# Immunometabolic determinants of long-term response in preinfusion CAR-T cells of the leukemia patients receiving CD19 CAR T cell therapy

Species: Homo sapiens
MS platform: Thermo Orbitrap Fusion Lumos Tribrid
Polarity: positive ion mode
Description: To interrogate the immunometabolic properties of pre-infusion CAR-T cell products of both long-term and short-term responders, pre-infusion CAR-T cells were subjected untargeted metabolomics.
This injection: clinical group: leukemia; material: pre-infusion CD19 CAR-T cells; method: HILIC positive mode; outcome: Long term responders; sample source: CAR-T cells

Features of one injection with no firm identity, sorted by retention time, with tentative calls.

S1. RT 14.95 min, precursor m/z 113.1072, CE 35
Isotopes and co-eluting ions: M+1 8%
113.107:100[precursor] 96.045:1 95.060:2 86.060:5 84.081:4[C5H10N+] 84.068:1 83.060:8[C4H7N2+] 70.065:3[C4H8N+] 69.045:3[C3H5N2+] 68.049:1[C4H6N+] 59.049:1 58.065:3[C3H8N+] 56.049:3[C3H6N+] 54.034:2[C3H4N+]
Which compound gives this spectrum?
Tentatively 1,4-Diazabicyclo[2.2.2]octane, C1CN2CCN1CC2 or a related isomer (C6H12N2, [M+H]+). Confidence 0.55.
Structure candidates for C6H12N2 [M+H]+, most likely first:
1,4-Diazabicyclo[2.2.2]octane, C1CN2CCN1CC2, p=40%
not listed, p=60%

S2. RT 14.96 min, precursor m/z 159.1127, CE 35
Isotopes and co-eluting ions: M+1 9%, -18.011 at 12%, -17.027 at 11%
159.113:21[precursor] 141.066:3 131.118:100[C6H15N2O+] 129.070:3 113.107:5[C6H13N2+] 98.060:4[C5H8NO+] 88.076:17[C4H10NO+] 84.081:4[C5H10N+] 72.044:4 70.065:9[C4H8N+]
Identity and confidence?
Likely 4-(2-hydroxyethyl)piperazine-1-carbaldehyde, O=CN1CCN(CCO)CC1 (C7H14N2O2, [M+H]+). Likely class: Diazinanes. Confidence 0.73.
Structure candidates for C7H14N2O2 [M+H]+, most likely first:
4-(2-hydroxyethyl)piperazine-1-carbaldehyde, O=CN1CCN(CCO)CC1, p=73%
1-(2-hydroxyethyl)-3-methylpiperazin-2-one, CC1NCCN(CCO)C1=O, p=3%
not listed, p=24%

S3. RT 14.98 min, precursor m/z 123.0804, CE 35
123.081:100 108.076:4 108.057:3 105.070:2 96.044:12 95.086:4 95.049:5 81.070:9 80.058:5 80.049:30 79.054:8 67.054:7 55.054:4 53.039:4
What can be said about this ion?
C8H11O+; most likely C8H10O as [M+H]+. No structure assigned. The spectrum may be mixed.

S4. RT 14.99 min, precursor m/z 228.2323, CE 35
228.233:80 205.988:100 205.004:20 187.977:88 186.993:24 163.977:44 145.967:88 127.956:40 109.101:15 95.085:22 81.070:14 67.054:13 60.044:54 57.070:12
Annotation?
Ion formula probably C14H30NO+. This spectrum alone may not be enough to confirm it. Some main peaks are unassigned, so the spectrum may be mixed. The spectrum may be mixed.

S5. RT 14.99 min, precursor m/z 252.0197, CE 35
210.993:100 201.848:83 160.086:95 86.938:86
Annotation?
Likely inorganic or metal-containing ion. This scan alone may not settle the call. Confidence 0.78.

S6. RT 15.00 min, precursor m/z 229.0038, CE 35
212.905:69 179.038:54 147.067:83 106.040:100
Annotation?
Likely inorganic or metal-containing ion. This scan alone may not settle the call. Confidence 0.78.

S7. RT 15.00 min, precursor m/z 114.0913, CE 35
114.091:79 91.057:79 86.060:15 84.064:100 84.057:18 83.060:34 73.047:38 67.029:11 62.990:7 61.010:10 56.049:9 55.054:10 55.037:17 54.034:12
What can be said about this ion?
Ion formula probably C6H12NO+. Some main peaks are unassigned, so the spectrum may be mixed. The spectrum may be mixed.

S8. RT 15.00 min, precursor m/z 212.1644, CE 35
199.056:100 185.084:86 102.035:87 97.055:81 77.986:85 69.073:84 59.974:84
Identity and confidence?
Ion formula probably C12H22NO2+. Some main peaks are unassigned, so the spectrum may be mixed.
